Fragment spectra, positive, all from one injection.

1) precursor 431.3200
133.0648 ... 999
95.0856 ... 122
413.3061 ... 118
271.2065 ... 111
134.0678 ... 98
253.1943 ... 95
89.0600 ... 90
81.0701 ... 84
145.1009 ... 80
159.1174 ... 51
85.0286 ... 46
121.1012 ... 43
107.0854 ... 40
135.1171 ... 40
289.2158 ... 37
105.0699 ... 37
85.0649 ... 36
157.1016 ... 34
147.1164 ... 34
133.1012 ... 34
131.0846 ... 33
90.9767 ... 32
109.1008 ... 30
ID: Fragments with one fitting formula: 159.1174 C12H15+, 145.1009 C11H13+, 95.0856 C7H11+, 89.0600 C4H9O2+, 81.0701 C6H9+. No confident formula. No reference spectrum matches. It comes off at 4.6 min.

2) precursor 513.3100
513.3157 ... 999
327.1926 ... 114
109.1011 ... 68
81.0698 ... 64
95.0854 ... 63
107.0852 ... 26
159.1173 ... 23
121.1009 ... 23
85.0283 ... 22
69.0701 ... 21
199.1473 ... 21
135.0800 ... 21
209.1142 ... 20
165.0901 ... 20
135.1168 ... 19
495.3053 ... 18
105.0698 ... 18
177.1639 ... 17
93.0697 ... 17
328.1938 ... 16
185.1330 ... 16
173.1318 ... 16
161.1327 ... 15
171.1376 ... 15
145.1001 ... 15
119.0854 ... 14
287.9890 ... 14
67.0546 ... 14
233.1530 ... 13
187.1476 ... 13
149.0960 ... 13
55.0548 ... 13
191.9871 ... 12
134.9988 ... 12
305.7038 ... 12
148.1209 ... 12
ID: Fragments with one fitting formula: 161.1327 C12H17+, 159.1173 C12H15+, 135.1168 C10H15+, 121.1009 C9H13+, 119.0854 C9H11+, 109.1011 C8H13+, 107.0852 C8H11+, 105.0698 C8H9+, 95.0854 C7H11+, 93.0697 C7H9+, 85.0283 C4H5O2+, 81.0698 C6H9+, 69.0701 C5H9+, 67.0546 C5H7+, 55.0548 C4H7+. No confident formula. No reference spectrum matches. It comes off at 4.6 min.

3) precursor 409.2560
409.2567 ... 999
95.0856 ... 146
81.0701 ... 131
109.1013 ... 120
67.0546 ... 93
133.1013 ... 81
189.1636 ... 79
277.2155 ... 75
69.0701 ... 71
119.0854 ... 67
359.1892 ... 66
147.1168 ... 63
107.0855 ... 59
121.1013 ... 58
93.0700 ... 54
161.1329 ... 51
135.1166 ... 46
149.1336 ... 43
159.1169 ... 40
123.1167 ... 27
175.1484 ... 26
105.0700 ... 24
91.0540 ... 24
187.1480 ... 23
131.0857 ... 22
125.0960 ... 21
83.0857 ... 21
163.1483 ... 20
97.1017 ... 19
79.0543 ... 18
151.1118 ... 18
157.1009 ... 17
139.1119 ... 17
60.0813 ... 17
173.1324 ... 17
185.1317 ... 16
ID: Mass differences fit C5H8O4 to 277.2155. Fragments with one fitting formula: 173.1324 C13H17+, 163.1483 C12H19+, 161.1329 C12H17+, 159.1169 C12H15+, 157.1009 C12H13+, 149.1336 C11H17+, 147.1168 C11H15+, 135.1166 C10H15+, 133.1013 C10H13+, 131.0857 C10H11+, 123.1167 C9H15+, 121.1013 C9H13+, 119.0854 C9H11+, 109.1013 C8H13+, 107.0855 C8H11+, 105.0700 C8H9+, 97.1017 C7H13+, 95.0856 C7H11+, 93.0700 C7H9+, 91.0540 C7H7+, 83.0857 C6H11+, 81.0701 C6H9+, 79.0543 C6H7+, 69.0701 C5H9+, 67.0546 C5H7+, 60.0813 C3H10N+. No confident formula. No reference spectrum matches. It comes off at 4.6 min.

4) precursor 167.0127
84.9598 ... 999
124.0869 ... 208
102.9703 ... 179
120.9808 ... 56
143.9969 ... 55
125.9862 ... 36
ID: Likely calcium adduct ion: CaC5H7N2O2+. Confidence 0.89. It comes off at 4.6 min.

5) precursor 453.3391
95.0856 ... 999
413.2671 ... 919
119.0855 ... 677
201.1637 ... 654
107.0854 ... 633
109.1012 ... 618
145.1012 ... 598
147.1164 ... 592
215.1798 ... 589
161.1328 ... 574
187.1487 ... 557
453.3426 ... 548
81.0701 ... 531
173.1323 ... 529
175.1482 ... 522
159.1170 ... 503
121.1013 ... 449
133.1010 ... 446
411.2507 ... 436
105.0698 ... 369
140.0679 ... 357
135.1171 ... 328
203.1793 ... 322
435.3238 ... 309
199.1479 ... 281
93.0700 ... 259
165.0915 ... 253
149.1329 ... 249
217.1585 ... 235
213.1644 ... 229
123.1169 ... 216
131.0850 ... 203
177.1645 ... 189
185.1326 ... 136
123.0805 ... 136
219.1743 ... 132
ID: Fragments with one fitting formula: 173.1323 C13H17+, 161.1328 C12H17+, 159.1170 C12H15+, 149.1329 C11H17+, 147.1164 C11H15+, 145.1012 C11H13+, 135.1171 C10H15+, 133.1010 C10H13+, 123.1169 C9H15+, 121.1013 C9H13+, 119.0855 C9H11+, 109.1012 C8H13+, 107.0854 C8H11+, 105.0698 C8H9+, 95.0856 C7H11+, 93.0700 C7H9+, 81.0701 C6H9+. No confident formula. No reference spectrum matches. It comes off at 4.8 min.

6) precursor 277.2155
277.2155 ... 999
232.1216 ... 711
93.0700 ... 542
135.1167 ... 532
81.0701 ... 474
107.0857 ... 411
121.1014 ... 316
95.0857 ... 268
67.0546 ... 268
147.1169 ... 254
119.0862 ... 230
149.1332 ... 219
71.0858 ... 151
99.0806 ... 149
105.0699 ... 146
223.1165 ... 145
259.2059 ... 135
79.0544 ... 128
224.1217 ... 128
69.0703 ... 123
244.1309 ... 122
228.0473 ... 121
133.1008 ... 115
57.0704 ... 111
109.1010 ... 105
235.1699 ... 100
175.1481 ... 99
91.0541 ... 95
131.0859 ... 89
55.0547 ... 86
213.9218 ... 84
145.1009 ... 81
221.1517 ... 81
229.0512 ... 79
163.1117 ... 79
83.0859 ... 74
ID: Ion formula C18H29O2+; adduct and structure open. Class: Fatty Acyls. Confidence 1.00. It comes off at 4.8 min.
Peak assignments: 277.2155 precursor; 259.2059 C18H27O+; 235.1699 C15H23O2+; 175.1481 C13H19+; 163.1117 C11H15O+; 149.1332 C11H17+; 147.1169 C11H15+; 145.1009 C11H13+; 135.1167 C10H15+; 133.1008 C10H13+; 131.0859 C10H11+; 121.1014 C9H13+; 119.0862 C9H11+; 109.1010 C8H13+; 107.0857 C8H11+; 105.0699 C8H9+; 99.0806 C6H11O+; 95.0857 C7H11+; 93.0700 C7H9+; 91.0541 C7H7+; 83.0859 C6H11+; 81.0701 C6H9+; 79.0544 C6H7+; 71.0858 C5H11+; 69.0703 C5H9+; 67.0546 C5H7+; 57.0704 C4H9+; 55.0547 C4H7+

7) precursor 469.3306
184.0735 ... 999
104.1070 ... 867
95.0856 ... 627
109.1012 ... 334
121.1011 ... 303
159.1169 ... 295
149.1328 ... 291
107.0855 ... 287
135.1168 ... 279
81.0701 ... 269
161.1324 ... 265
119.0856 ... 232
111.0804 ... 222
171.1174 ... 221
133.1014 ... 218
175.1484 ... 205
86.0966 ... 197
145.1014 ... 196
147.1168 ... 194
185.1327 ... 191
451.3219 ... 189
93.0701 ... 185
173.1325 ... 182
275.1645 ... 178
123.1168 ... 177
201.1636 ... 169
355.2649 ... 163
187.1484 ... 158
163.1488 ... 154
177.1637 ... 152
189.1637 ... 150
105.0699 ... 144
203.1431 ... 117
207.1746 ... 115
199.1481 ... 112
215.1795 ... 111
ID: Mass differences fit H2O to 451.3219. Fragments with one fitting formula: 173.1325 C13H17+, 171.1174 C13H15+, 163.1488 C12H19+, 161.1324 C12H17+, 159.1169 C12H15+, 149.1328 C11H17+, 147.1168 C11H15+, 145.1014 C11H13+, 135.1168 C10H15+, 133.1014 C10H13+, 123.1168 C9H15+, 121.1011 C9H13+, 119.0856 C9H11+, 109.1012 C8H13+, 107.0855 C8H11+, 105.0699 C8H9+, 104.1070 C5H14NO+, 95.0856 C7H11+, 93.0701 C7H9+, 86.0966 C5H12N+, 81.0701 C6H9+. Ranked ion formulas (unconfirmed): C22H49N2O6S+ 0.30. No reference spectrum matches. It comes off at 4.9 min.

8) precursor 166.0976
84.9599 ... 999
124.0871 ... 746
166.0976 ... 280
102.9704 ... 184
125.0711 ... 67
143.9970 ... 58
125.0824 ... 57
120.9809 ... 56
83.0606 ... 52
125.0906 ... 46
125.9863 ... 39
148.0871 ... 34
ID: Tentative composition C8H12N3O+. Much of the strong signal is not assigned to this ion. It comes off at 4.9 min.

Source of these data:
Organism or sample type: Mus musculus
Mass spectrometer: Q Exactive
Preparation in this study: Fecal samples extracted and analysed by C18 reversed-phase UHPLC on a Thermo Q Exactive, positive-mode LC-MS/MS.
Sample: time: day 4 of sleep disruption; material: feces; latitude and longitude as deposited: 42.06 N, 87.67 W; method: C18 RP UHPLC, Q Exactive, positive mode; treatment: control (no sleep disruption); strain: C57BL/6N; medium: regular chow diet
Study: ONR MouseStudy
MassIVE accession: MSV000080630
